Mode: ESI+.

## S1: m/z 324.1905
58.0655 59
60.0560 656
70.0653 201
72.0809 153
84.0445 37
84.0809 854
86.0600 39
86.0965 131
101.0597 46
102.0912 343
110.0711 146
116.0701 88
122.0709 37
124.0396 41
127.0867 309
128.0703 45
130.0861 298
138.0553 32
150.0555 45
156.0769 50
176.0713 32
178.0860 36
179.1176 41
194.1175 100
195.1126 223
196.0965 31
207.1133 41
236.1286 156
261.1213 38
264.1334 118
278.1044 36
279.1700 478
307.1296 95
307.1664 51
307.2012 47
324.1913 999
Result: Tentative composition C16H26N3O4+. It comes off at 27 s.
Peak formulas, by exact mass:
- m/z 324.1913 C16H26N3O4+ precursor
- m/z 279.1700 C15H23N2O3+ loss of CH3NO
- m/z 264.1334 C13H18N3O3+ loss of C3H8O
- m/z 236.1286 C13H18NO3+ loss of C3H8N2O
- m/z 207.1133 C11H15N2O2+ loss of C5H11NO2
- m/z 195.1126 C10H15N2O2+ loss of C6H11NO2
- m/z 194.1175 C11H16NO2+ loss of C5H10N2O2
- m/z 179.1176 C10H15N2O+ loss of C6H11NO3
- m/z 178.0860 C10H12NO2+ loss of C6H14N2O2
- m/z 156.0769 C6H10N3O2+ loss of C10H16O2
- m/z 150.0555 C8H8NO2+ loss of C8H18N2O2
- m/z 130.0861 C6H12NO2+ loss of C10H14N2O2
- m/z 128.0703 C6H10NO2+ loss of C10H16N2O2
- m/z 127.0867 C6H11N2O+ loss of C10H15NO3
- m/z 124.0396 C6H6NO2+
- m/z 122.0709 C6H8N3+
- m/z 116.0701 C5H10NO2+
- m/z 110.0711 C5H8N3+
- m/z 102.0912 C5H12NO+
- m/z 101.0597 C5H9O2+
- m/z 86.0965 C5H12N+
- m/z 86.0600 C4H8NO+
- m/z 84.0809 C5H10N+
- m/z 84.0445 C4H6NO+
- m/z 72.0809 C4H10N+
- m/z 70.0653 C4H8N+
- m/z 58.0655 C3H8N+

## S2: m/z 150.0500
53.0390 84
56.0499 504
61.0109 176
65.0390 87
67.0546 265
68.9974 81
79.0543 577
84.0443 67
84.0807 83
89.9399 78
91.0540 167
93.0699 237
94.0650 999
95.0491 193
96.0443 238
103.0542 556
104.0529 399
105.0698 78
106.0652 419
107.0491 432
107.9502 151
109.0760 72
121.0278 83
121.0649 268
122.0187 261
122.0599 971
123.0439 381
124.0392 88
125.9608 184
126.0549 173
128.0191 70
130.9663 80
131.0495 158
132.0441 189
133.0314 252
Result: Precursor loses C2H4 to 122.0187. By mass alone: 105.0698 C8H9+, 103.0542 C8H7+, 91.0540 C7H7+, 84.0443 C4H6NO+, 79.0543 C6H7+. Possible markers: 91.0540 (benzyl or tropylium). It comes off at 27 s.

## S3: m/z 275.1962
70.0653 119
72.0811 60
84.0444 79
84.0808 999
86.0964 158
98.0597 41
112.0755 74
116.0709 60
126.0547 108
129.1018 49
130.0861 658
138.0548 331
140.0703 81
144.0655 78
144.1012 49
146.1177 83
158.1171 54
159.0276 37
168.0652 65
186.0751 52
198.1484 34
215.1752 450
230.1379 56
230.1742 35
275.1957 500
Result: Ion C13H27N2O4+, likely [M+H]+ of C13H26N2O4; structure open. It comes off at 28 s.
Peak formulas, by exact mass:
- m/z 275.1957 C13H27N2O4+ precursor
- m/z 230.1379 C11H20NO4+ loss of C2H7N
- m/z 215.1752 C11H23N2O2+ loss of C2H4O2
- m/z 158.1171 C8H16NO2+ loss of C5H11NO2
- m/z 146.1177 C7H16NO2+ loss of C6H11NO2
- m/z 144.1012 C7H14NO2+ loss of C6H13NO2
- m/z 144.0655 C6H10NO3+ loss of C7H17NO
- m/z 140.0703 C7H10NO2+ loss of C6H17NO2
- m/z 138.0548 C7H8NO2+ loss of C6H19NO2
- m/z 130.0861 C6H12NO2+ loss of C7H15NO2
- m/z 129.1018 C6H13N2O+ loss of C7H14O3
- m/z 126.0547 C6H8NO2+ loss of C7H19NO2
- m/z 116.0709 C5H10NO2+ loss of C8H17NO2
- m/z 112.0755 C6H10NO+ loss of C7H17NO3
- m/z 98.0597 C5H8NO+ loss of C8H19NO3
- m/z 86.0964 C5H12N+ loss of C8H15NO4
- m/z 84.0808 C5H10N+ loss of C8H17NO4
- m/z 84.0444 C4H6NO+ loss of C9H21NO3
- m/z 72.0811 C4H10N+
- m/z 70.0653 C4H8N+

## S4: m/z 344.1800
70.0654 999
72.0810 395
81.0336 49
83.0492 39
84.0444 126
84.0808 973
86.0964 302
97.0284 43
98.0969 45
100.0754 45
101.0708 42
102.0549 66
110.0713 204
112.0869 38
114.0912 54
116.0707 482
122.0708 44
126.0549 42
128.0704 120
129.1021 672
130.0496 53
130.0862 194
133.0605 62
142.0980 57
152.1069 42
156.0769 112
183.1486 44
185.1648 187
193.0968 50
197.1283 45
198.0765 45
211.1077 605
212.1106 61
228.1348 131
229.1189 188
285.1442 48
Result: Ion C15H26N3O6+, likely [M+H]+ of C15H25N3O6; structure open. It comes off at 28 s.
Peak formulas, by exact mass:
- m/z 285.1442 C13H21N2O5+ loss of C2H5NO
- m/z 229.1189 C10H17N2O4+ loss of C5H9NO2
- m/z 228.1348 C10H18N3O3+ loss of C5H8O3
- m/z 211.1077 C10H15N2O3+ loss of C5H11NO3
- m/z 198.0765 C9H12NO4+ loss of C6H14N2O2
- m/z 197.1283 C10H17N2O2+ loss of C5H9NO4
- m/z 193.0968 C10H13N2O2+ loss of C5H13NO4
- m/z 185.1648 C10H21N2O+ loss of C5H5NO5
- m/z 183.1486 C10H19N2O+ loss of C5H7NO5
- m/z 156.0769 C6H10N3O2+ loss of C9H16O4
- m/z 152.1069 C9H14NO+ loss of C6H12N2O5
- m/z 142.0980 C6H12N3O+
- m/z 133.0605 C4H9N2O3+
- m/z 130.0862 C6H12NO2+
- m/z 130.0496 C5H8NO3+
- m/z 129.1021 C6H13N2O+
- m/z 128.0704 C6H10NO2+
- m/z 126.0549 C6H8NO2+
- m/z 122.0708 C6H8N3+
- m/z 116.0707 C5H10NO2+
- m/z 114.0912 C6H12NO+
- m/z 110.0713 C5H8N3+
- m/z 102.0549 C4H8NO2+
- m/z 101.0708 C4H9N2O+
- m/z 100.0754 C5H10NO+
- m/z 98.0969 C6H12N+
- m/z 97.0284 C5H5O2+
- m/z 86.0964 C5H12N+
- m/z 84.0808 C5H10N+
- m/z 84.0444 C4H6NO+
- m/z 81.0336 C5H5O+
- m/z 72.0810 C4H10N+
- m/z 70.0654 C4H8N+

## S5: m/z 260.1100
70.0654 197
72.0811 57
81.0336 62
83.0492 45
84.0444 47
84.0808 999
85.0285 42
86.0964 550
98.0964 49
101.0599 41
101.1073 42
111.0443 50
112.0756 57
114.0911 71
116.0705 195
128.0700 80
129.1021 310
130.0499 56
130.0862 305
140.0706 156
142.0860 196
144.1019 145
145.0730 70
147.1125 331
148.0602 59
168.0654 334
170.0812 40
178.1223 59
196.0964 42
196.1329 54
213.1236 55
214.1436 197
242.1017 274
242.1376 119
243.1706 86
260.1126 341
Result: Tentative composition C11H18NO6+. It comes off at 26 s.
Peak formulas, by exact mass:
- m/z 260.1126 C11H18NO6+ precursor
- m/z 242.1017 C11H16NO5+ loss of H2O
- m/z 196.0964 C10H14NO3+ loss of CH2O2 + H2O
- m/z 170.0812 C8H12NO3+ loss of C3H6O3
- m/z 168.0654 C8H10NO3+ loss of C3H8O3
- m/z 148.0602 C5H10NO4+ loss of C6H8O2
- m/z 144.1019 C7H14NO2+ loss of C4H4O4
- m/z 142.0860 C7H12NO2+ loss of C4H6O4
- m/z 140.0706 C7H10NO2+ loss of C4H8O4
- m/z 130.0862 C6H12NO2+ loss of C5H6O4
- m/z 130.0499 C5H8NO3+ loss of C6H10O3
- m/z 128.0700 C6H10NO2+ loss of C5H8O4
- m/z 116.0705 C5H10NO2+ loss of C6H8O4
- m/z 114.0911 C6H12NO+ loss of C5H6O5
- m/z 112.0756 C6H10NO+ loss of C5H8O5
- m/z 111.0443 C6H7O2+ loss of C5H11NO4
- m/z 101.0599 C5H9O2+ loss of C6H9NO4
- m/z 98.0964 C6H12N+ loss of C5H6O6
- m/z 86.0964 C5H12N+ loss of C6H6O6
- m/z 85.0285 C4H5O2+ loss of C7H13NO4
- m/z 84.0808 C5H10N+ loss of C6H8O6
- m/z 84.0444 C4H6NO+ loss of C7H12O5
- m/z 83.0492 C5H7O+ loss of C6H11NO5
- m/z 81.0336 C5H5O+ loss of C6H13NO5
- m/z 72.0811 C4H10N+ loss of C7H8O6
- m/z 70.0654 C4H8N+ loss of C7H10O6

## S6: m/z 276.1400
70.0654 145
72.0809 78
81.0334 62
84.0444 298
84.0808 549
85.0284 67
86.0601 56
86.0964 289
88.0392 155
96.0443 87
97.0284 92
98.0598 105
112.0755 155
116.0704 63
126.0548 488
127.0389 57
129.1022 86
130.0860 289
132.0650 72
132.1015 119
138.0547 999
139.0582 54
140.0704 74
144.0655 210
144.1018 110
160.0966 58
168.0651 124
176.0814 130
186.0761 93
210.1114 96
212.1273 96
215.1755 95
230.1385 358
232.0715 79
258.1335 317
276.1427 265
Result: By mass alone: 112.0755 C6H10NO+, 98.0598 C5H8NO+, 96.0443 C5H6NO+, 86.0964 C5H12N+, 86.0601 C4H8NO+, 84.0808 C5H10N+, 84.0444 C4H6NO+, 81.0334 C5H5O+, 72.0809 C4H10N+, 70.0654 C4H8N+. Possible markers: 86.0964 (leucine or isoleucine immonium), 84.0808 (lysine or pipecolate immonium), 84.0444 (glutamate or glutamine fragment). It comes off at 26 s.

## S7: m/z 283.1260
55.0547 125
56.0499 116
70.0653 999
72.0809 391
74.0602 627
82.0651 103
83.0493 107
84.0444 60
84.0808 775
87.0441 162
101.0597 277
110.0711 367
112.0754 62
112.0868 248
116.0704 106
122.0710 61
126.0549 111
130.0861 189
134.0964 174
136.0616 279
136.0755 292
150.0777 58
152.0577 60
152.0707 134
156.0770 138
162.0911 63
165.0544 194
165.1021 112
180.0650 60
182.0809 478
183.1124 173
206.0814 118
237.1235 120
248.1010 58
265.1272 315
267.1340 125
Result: By mass alone: 136.0616 C5H6N5+, 130.0861 C6H12NO2+, 126.0549 C6H8NO2+, 122.0710 C6H8N3+, 116.0704 C5H10NO2+, 112.0868 C5H10N3+, 112.0754 C6H10NO+, 110.0711 C5H8N3+, 101.0597 C5H9O2+, 87.0441 C4H7O2+, 84.0808 C5H10N+, 84.0444 C4H6NO+, 83.0493 C5H7O+, 82.0651 C5H8N+, 74.0602 C3H8NO+, 72.0809 C4H10N+, 70.0653 C4H8N+, 56.0499 C3H6N+, 55.0547 C4H7+. Possible markers: 136.0616 (protonated adenine), 110.0711 (histidine immonium), 84.0808 (lysine or pipecolate immonium). It comes off at 26 s.

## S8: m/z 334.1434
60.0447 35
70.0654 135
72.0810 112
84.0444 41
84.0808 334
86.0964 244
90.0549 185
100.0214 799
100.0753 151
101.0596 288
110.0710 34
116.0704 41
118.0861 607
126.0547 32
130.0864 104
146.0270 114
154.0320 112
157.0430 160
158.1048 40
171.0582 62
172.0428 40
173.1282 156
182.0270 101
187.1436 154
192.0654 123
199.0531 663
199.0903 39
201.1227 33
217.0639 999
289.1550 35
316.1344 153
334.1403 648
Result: By mass alone: 173.1282 C8H17N2O2+, 130.0864 C6H12NO2+, 118.0861 C5H12NO2+, 101.0596 C5H9O2+, 90.0549 C3H8NO2+, 86.0964 C5H12N+, 84.0808 C5H10N+, 72.0810 C4H10N+, 70.0654 C4H8N+. Possible markers: 86.0964 (leucine or isoleucine immonium), 84.0808 (lysine or pipecolate immonium). It comes off at 29 s.

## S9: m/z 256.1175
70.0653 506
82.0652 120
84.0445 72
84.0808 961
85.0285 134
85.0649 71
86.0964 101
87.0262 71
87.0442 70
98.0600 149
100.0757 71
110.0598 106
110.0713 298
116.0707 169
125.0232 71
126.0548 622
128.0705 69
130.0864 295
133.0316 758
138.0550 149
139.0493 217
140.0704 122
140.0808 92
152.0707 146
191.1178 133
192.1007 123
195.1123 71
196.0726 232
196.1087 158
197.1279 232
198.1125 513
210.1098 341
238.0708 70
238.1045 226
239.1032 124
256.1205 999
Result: Precursor loses CH2O2 + H2O to 192.1007, C6H10O4 to 110.0598. By mass alone: 152.0707 C8H10NO2+, 140.0704 C7H10NO2+, 138.0550 C7H8NO2+, 130.0864 C6H12NO2+, 128.0705 C6H10NO2+, 126.0548 C6H8NO2+, 125.0232 C6H5O3+, 116.0707 C5H10NO2+, 110.0713 C5H8N3+, 110.0598 C6H8NO+, 100.0757 C5H10NO+, 98.0600 C5H8NO+, 87.0442 C4H7O2+, 86.0964 C5H12N+, 85.0649 C5H9O+, 85.0285 C4H5O2+, 84.0808 C5H10N+, 84.0445 C4H6NO+, 82.0652 C5H8N+, 70.0653 C4H8N+. Possible markers: 110.0713 (histidine immonium), 84.0808 (lysine or pipecolate immonium), 70.0653 (proline immonium). It comes off at 27 s.

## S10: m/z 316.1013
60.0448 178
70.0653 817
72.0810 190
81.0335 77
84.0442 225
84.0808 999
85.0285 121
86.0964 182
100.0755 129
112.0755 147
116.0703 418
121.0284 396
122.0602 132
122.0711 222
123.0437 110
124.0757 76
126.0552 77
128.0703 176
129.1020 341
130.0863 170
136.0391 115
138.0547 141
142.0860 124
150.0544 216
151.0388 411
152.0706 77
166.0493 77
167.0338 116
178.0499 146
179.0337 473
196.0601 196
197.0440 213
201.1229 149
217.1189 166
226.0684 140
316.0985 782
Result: Tentatively N-Acetylmuramic Acid, CC(=O)NC1C(O)OC(CO)C(O)C1OC(C)C(=O)O or a related isomer (C11H19NO8, [M+Na]+). It comes off at 25 s.
Chance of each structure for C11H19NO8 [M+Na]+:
- N-Acetylmuramic Acid, CC(=O)NC1C(O)OC(CO)C(O)C1OC(C)C(=O)O, p=52%
- something else, p=48%
Peak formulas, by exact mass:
- m/z 316.0985 C11H19NNaO8+ precursor
- m/z 226.0684 C8H13NNaO5+ loss of C3H6O3
- m/z 197.0440 C9H9O5+ loss of C2H10NNaO3
- m/z 196.0601 C9H10NO4+ loss of C2H9NaO4
- m/z 179.0337 C9H7O4+ loss of C2H12NNaO4
- m/z 178.0499 C9H8NO3+ loss of C2H11NaO5
- m/z 167.0338 C8H7O4+ loss of C3H12NNaO4
- m/z 166.0493 C8H8NO3+ loss of C3H11NaO5
- m/z 152.0706 C8H10NO2+ loss of C3H9NaO6
- m/z 151.0388 C8H7O3+ loss of C3H12NNaO5
- m/z 150.0544 C8H8NO2+ loss of C3H11NaO6
- m/z 142.0860 C7H12NO2+ loss of C4H7NaO6
- m/z 138.0547 C7H8NO2+ loss of C4H11NaO6
- m/z 136.0391 C7H6NO2+ loss of C4H13NaO6
- m/z 130.0863 C6H12NO2+ loss of C5H7NaO6
- m/z 128.0703 C6H10NO2+ loss of C5H9NaO6
- m/z 126.0552 C6H8NO2+ loss of C5H11NaO6
- m/z 124.0757 C7H10NO+ loss of C4H9NaO7
- m/z 123.0437 C7H7O2+ loss of C4H12NNaO6
- m/z 122.0602 C7H8NO+ loss of C4H11NaO7
- m/z 121.0284 C7H5O2+ loss of C4H14NNaO6
- m/z 116.0703 C5H10NO2+
- m/z 112.0755 C6H10NO+
- m/z 100.0755 C5H10NO+
- m/z 86.0964 C5H12N+
- m/z 85.0285 C4H5O2+
- m/z 84.0808 C5H10N+
- m/z 84.0442 C4H6NO+
- m/z 81.0335 C5H5O+
- m/z 72.0810 C4H10N+
- m/z 70.0653 C4H8N+
- m/z 60.0448 C2H6NO+

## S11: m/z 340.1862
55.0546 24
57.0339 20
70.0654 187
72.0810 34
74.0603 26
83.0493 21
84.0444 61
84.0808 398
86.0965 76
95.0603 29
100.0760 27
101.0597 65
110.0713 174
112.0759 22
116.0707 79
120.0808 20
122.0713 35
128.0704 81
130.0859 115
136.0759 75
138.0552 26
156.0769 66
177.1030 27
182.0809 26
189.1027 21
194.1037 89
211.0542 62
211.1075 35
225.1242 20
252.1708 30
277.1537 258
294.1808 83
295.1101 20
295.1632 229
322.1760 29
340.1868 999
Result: Tentative composition C16H26N3O5+. It comes off at 29 s.
Peak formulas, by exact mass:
- m/z 340.1868 C16H26N3O5+ precursor
- m/z 322.1760 C16H24N3O4+ loss of H2O
- m/z 294.1808 C15H24N3O3+ loss of CH2O2
- m/z 277.1537 C15H21N2O3+ loss of CH5NO2
- m/z 252.1708 C13H22N3O2+ loss of C3H4O3
- m/z 211.1075 C10H15N2O3+ loss of C6H11NO2
- m/z 189.1027 C11H13N2O+ loss of C5H13NO4
- m/z 182.0809 C9H12NO3+ loss of C7H14N2O2
- m/z 177.1030 C10H13N2O+ loss of C6H13NO4
- m/z 156.0769 C6H10N3O2+ loss of C10H16O3
- m/z 138.0552 C7H8NO2+
- m/z 136.0759 C8H10NO+
- m/z 130.0859 C6H12NO2+
- m/z 128.0704 C6H10NO2+
- m/z 122.0713 C6H8N3+
- m/z 120.0808 C8H10N+
- m/z 116.0707 C5H10NO2+
- m/z 110.0713 C5H8N3+
- m/z 101.0597 C5H9O2+
- m/z 100.0760 C5H10NO+
- m/z 95.0603 C5H7N2+
- m/z 86.0965 C5H12N+
- m/z 84.0808 C5H10N+
- m/z 84.0444 C4H6NO+
- m/z 83.0493 C5H7O+
- m/z 74.0603 C3H8NO+
- m/z 72.0810 C4H10N+
- m/z 70.0654 C4H8N+
- m/z 57.0339 C3H5O+
- m/z 55.0546 C4H7+

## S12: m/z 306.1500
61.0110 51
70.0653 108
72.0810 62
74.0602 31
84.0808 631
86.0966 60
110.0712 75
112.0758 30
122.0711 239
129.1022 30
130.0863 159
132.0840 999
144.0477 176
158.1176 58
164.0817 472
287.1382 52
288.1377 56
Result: By mass alone: 158.1176 C8H16NO2+, 130.0863 C6H12NO2+, 110.0712 C5H8N3+, 86.0966 C5H12N+, 84.0808 C5H10N+, 72.0810 C4H10N+, 70.0653 C4H8N+. Possible markers: 84.0808 (lysine or pipecolate immonium). It comes off at 27 s.

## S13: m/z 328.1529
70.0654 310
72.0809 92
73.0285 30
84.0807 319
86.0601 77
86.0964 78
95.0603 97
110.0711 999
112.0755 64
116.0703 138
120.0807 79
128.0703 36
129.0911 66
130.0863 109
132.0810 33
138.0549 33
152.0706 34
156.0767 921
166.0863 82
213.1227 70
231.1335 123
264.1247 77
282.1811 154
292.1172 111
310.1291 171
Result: By mass alone: 156.0767 C6H10N3O2+, 130.0863 C6H12NO2+, 129.0911 C7H13O2+, 120.0807 C8H10N+, 116.0703 C5H10NO2+, 112.0755 C6H10NO+, 110.0711 C5H8N3+, 95.0603 C5H7N2+, 86.0964 C5H12N+, 86.0601 C4H8NO+, 84.0807 C5H10N+, 72.0809 C4H10N+, 70.0654 C4H8N+. Possible markers: 110.0711 (histidine immonium), 84.0807 (lysine or pipecolate immonium), 70.0654 (proline immonium). Candidate ion formulas, none certain: C11H26N3O6S+, score 0.27. It comes off at 29 s.

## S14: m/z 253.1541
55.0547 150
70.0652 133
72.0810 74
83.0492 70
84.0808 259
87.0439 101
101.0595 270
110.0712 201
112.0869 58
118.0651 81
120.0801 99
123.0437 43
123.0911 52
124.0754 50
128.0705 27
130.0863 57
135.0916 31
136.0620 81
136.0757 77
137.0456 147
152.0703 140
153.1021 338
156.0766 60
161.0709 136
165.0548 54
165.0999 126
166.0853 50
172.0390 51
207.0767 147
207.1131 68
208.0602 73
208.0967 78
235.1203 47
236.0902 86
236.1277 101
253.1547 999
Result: Tentative composition C13H21N2O3+. It comes off at 29 s.
Chance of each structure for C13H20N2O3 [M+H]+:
- NCCCCNC(Cc1ccc(O)cc1)C(=O)O, p=19%
- something else, p=81%
Peak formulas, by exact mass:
- m/z 253.1547 C13H21N2O3+ precursor
- m/z 236.1277 C13H18NO3+ loss of NH3
- m/z 235.1203 C13H17NO3+•
- m/z 208.0967 C11H14NO3+ loss of C2H7N
- m/z 207.1131 C11H15N2O2+ loss of C2H6O
- m/z 166.0853 C9H12NO2+ loss of C4H9NO
- m/z 165.0548 C9H9O3+ loss of C4H12N2
- m/z 153.1021 C8H13N2O+ loss of C5H8O2
- m/z 152.0703 C8H10NO2+ loss of C5H11NO
- m/z 136.0757 C8H10NO+ loss of C5H11NO2
- m/z 136.0620 C7H8N2O+•
- m/z 135.0916 C8H11N2+ loss of C5H10O3
- m/z 130.0863 C6H12NO2+ loss of C7H9NO
- m/z 128.0705 C6H10NO2+ loss of C7H11NO
- m/z 124.0754 C7H10NO+ loss of C6H11NO2
- m/z 123.0911 C7H11N2+ loss of C6H10O3
- m/z 123.0437 C7H7O2+ loss of C6H14N2O
- m/z 120.0801 C8H10N+ loss of C5H11NO3
- m/z 118.0651 C8H8N+ loss of C5H13NO3
- m/z 101.0595 C5H9O2+ loss of C8H12N2O
- m/z 87.0439 C4H7O2+ loss of C9H14N2O
- m/z 84.0808 C5H10N+ loss of C8H11NO3
- m/z 83.0492 C5H7O+ loss of C8H14N2O2
- m/z 72.0810 C4H10N+ loss of C9H11NO3
- m/z 70.0652 C4H8N+ loss of C9H13NO3
- m/z 55.0547 C4H7+ loss of C9H14N2O3

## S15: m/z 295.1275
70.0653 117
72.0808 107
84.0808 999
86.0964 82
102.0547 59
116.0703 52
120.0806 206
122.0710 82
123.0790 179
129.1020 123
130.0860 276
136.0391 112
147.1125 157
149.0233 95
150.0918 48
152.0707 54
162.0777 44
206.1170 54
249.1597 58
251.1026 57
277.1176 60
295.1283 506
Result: Ion C14H19N2O5+, likely [M+H]+ of C14H18N2O5; structure open. It comes off at 29 s.
Chance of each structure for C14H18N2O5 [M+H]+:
- 2-[(5-amino-1-carboxypentyl)carbamoyl]benzoic acid, NCCCCC(NC(=O)c1ccccc1C(=O)O)C(=O)O, p=33%
- 2-[[(5S)-5-amino-5-carboxypentyl]carbamoyl]benzoic acid, NC(CCCCNC(=O)c1ccccc1C(=O)O)C(=O)O, p=8%
- something else, p=59%
Peak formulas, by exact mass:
- m/z 295.1283 C14H19N2O5+ precursor
- m/z 277.1176 C14H17N2O4+ loss of H2O
- m/z 251.1026 C12H15N2O4+ loss of C2H4O
- m/z 206.1170 C12H16NO2+ loss of C2H3NO3
- m/z 152.0707 C8H10NO2+ loss of C6H9NO3
- m/z 150.0918 C9H12NO+ loss of C5H7NO4
- m/z 149.0233 C8H5O3+ loss of C6H14N2O2
- m/z 147.1125 C6H15N2O2+ loss of C8H4O3
- m/z 136.0391 C7H6NO2+ loss of C7H13NO3
- m/z 130.0860 C6H12NO2+ loss of C8H7NO3
- m/z 129.1020 C6H13N2O+ loss of C8H6O4
- m/z 120.0806 C8H10N+ loss of C6H9NO5
- m/z 116.0703 C5H10NO2+ loss of C9H9NO3
- m/z 102.0547 C4H8NO2+ loss of C10H11NO3
- m/z 86.0964 C5H12N+
- m/z 84.0808 C5H10N+
- m/z 72.0808 C4H10N+
- m/z 70.0653 C4H8N+

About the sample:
Organism: Mus musculus
Mass spectrometer: Q Exactive
Preparation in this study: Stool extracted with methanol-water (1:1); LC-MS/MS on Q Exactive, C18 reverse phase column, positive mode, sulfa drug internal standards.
Sample: material: stool; treatment: MV; latitude and longitude as deposited: 42.06 N, 87.67 W; strain: C57BL/6N; extract: methanol-water (1:1); sleep: ad libitum; time: post stress; method: C18 reverse phase, positive mode, Q Exactive
Data set: ONR Primary - Stool
MassIVE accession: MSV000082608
